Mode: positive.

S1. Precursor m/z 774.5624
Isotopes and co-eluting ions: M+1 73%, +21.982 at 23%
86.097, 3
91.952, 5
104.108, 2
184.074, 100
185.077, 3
Ion C42H81NO9P+, likely [M+H]+ of C42H80NO9P; structure open. Class: Glycerophospholipids. RT 7.1 min. CE 27.5.

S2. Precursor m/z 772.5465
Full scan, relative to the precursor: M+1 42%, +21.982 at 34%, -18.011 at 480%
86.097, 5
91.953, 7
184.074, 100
Probably PC 34:3;O, C42H78NO9P, as [M+H]+. This scan alone may not settle the call. RT 7.1 min. CE 27.5.

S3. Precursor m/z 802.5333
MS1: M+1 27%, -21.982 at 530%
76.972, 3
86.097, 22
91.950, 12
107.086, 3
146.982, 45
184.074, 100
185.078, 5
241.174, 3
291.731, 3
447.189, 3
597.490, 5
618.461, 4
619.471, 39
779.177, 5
Best ion formula, uncertain: C44H78NNaO8P+. Class: Glycerophospholipids. RT 7.1 min. CE 27.5.

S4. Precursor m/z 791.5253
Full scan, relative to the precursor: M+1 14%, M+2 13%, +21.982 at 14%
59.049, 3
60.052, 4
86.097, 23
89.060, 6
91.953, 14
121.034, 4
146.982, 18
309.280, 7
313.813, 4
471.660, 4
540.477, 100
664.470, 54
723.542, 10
Low-mass fragments fit 89.060 C4H9O2+, 86.097 C5H12N+. Possible markers: 86.097 (leucine or isoleucine immonium). No formula scored well. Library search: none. RT 7.1 min. CE 27.5.

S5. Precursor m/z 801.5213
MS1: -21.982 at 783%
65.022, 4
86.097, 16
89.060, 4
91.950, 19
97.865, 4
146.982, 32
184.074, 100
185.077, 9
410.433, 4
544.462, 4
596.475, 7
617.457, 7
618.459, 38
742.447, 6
Probably PC 38:9, C46H74NO8P, as [M+H]+. What was isolated is the M+1 isotope of that ion. RT 7.1 min. CE 27.5.

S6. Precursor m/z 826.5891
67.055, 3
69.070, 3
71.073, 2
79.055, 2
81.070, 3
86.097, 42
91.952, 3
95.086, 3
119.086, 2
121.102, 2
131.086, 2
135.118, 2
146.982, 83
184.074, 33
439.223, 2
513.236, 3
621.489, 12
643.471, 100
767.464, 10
Probably PC 38:4;O, C46H84NO9P, as [M+H]+. The spectrum may be mixed. RT 7.1 min. CE 27.5.

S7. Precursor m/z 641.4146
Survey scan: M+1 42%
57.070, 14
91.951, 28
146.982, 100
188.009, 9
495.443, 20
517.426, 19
Best ion formula, uncertain: C34H66KO6S+. This ion alone may not settle the call. Much of the strong signal is not assigned to this ion. RT 7.1 min. CE 27.5.

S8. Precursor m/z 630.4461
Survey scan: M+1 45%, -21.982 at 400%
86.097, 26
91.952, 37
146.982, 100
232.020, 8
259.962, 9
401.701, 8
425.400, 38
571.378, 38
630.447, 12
Precursor loses C3H9N to 571.378. Ion C32H66NNaO7P+, likely [M+Na]+ of C32H66NO7P; structure open. Class: Glycerophospholipids. RT 7.1 min. CE 27.5.

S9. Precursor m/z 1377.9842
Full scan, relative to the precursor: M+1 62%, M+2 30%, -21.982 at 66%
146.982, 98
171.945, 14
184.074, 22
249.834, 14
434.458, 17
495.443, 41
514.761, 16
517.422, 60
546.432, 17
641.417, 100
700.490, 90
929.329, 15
Best ion formula, uncertain: C72H144N2NaO16P2+. Much of the strong signal is not assigned to this ion. RT 7.2 min. CE 27.5.

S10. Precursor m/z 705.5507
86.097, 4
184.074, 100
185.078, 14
Ion C38H78N2O7P+, likely [M+H]+ of C38H77N2O7P; structure open. The spectrum may be mixed. RT 7.2 min. CE 27.5.

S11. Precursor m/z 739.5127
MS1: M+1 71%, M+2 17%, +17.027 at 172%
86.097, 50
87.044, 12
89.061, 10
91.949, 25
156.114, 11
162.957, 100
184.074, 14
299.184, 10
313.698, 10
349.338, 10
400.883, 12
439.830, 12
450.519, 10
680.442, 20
Precursor loses C3H9N to 680.442. Probably SM 34:2;O2, C39H77N2O6P, as [M+K]+. This ion alone may not settle the call. RT 7.2 min. CE 27.5.

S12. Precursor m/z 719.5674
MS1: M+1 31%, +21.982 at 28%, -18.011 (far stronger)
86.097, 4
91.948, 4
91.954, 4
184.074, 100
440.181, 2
Best ion formula, uncertain: C39H80N2O7P+. RT 7.2 min. CE 27.5.

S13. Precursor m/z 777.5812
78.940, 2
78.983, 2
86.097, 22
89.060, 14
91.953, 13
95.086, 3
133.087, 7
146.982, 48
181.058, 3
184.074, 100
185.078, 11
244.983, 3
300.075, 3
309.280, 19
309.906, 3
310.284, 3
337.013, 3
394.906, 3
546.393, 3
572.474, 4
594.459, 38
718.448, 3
Tentatively the lipid PC 34:1;O (C42H82NO9P, [M+H]+). What was isolated is the M+1 isotope of that ion. The spectrum may be mixed. RT 7.2 min. CE 27.5.

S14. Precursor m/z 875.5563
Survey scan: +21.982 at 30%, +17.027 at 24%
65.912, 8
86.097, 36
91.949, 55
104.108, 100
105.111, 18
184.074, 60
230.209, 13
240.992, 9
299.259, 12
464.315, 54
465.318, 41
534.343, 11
Low-mass fragments fit 104.108 C5H14NO+, 86.097 C5H12N+. Possible markers: 104.108 (choline). No formula scored well. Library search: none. RT 7.2 min. CE 27.5.

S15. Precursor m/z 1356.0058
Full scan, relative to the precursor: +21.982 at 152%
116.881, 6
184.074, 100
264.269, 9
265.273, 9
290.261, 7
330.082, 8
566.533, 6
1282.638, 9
Tentatively the lipid PC 28:0 (C36H72NO8P, [2M+H]+). This ion alone may not settle the call. RT 7.2 min. CE 27.5.

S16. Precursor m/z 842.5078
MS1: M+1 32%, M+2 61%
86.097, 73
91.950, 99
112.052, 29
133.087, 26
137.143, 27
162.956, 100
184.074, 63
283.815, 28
Probably PC 38:7, C46H78NO8P, as [M+K]+. This ion alone may not settle the call. RT 7.2 min. CE 27.5.

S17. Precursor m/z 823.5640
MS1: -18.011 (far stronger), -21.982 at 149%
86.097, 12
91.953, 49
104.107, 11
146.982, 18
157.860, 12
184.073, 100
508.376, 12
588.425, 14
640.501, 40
Tentatively the lipid PC 38:6;O (C46H80NO9P, [M+H]+). What was isolated is the M+1 isotope of that ion. RT 7.2 min. CE 27.5.

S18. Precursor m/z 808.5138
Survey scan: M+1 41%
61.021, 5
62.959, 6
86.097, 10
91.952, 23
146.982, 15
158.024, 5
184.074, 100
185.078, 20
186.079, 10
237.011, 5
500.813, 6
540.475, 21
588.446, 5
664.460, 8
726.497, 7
Probably PS 38:6, C44H74NO10P, as [M+H]+. RT 7.2 min. CE 27.5.

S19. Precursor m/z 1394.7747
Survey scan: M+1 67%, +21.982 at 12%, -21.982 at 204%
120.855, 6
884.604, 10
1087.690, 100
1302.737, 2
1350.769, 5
Tentatively CCCCCCCCCCCCCC=CC(O)C(COC1OC(CO)C(OC2OC(CO)C(OC3OC(CO)C(O)C(O)C3NC(C)=O)C(OC3(C(=O)O)CC(O)C(NC(=O)CO)C(C(O)C(O)CO)O3)C2O)C(O)C1O)NC(=O)CCCCCCCCCCCCCCC or a related isomer (C65H117N3O27, [M+Na]+). RT 7.2 min. CE 27.5.
Possible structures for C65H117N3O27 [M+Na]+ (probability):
  CCCCCCCCCCCCCC=CC(O)C(COC1OC(CO)C(OC2OC(CO)C(OC3OC(CO)C(O)C(O)C3NC(C)=O)C(OC3(C(=O)O)CC(O)C(NC(=O)CO)C(C(O)C(O)CO)O3)C2O)C(O)C1O)NC(=O)CCCCCCCCCCCCCCC 0.30
  something else 0.70

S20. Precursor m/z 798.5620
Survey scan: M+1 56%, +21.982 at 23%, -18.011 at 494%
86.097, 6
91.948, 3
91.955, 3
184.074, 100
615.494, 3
Probably PC 36:4;O, C44H80NO9P, as [M+H]+. RT 7.2 min. CE 27.5.

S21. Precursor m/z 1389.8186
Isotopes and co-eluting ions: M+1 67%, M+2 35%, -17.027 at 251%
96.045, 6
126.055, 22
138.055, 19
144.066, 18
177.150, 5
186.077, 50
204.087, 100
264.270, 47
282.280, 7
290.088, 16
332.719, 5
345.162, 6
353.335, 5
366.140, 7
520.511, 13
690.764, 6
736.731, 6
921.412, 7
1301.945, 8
Ion C65H121N4O27+, likely [M+NH4]+ of C65H117N3O27; structure open. RT 7.2 min. CE 27.5.
Possible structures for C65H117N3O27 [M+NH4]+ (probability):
  CCCCCCCCCCCCCC=CC(O)C(COC1OC(CO)C(OC2OC(CO)C(OC3OC(CO)C(O)C(O)C3NC(C)=O)C(OC3(C(=O)O)CC(O)C(NC(=O)CO)C(C(O)C(O)CO)O3)C2O)C(O)C1O)NC(=O)CCCCCCCCCCCCCCC 0.17
  something else 0.83

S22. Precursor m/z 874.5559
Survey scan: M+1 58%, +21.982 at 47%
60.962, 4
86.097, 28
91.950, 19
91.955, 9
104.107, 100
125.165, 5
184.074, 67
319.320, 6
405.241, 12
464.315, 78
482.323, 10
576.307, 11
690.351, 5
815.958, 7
Low-mass fragments fit 104.107 C5H14NO+, 86.097 C5H12N+. Possible markers: 104.107 (choline). No formula scored well. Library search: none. RT 7.2 min. CE 27.5.

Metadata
Sample origin: Mus musculus
MS platform: Thermo Q Exactive Orbitrap
Treatment: vehicle
Material: blood plasma
Medium: linoleic acid-enriched diet
Sample metadata: diet: LA; chromatography: Reversed phase; Thermo Acclaim C30 (150 x 2.1mm,3um); sample source: Plasma
Title: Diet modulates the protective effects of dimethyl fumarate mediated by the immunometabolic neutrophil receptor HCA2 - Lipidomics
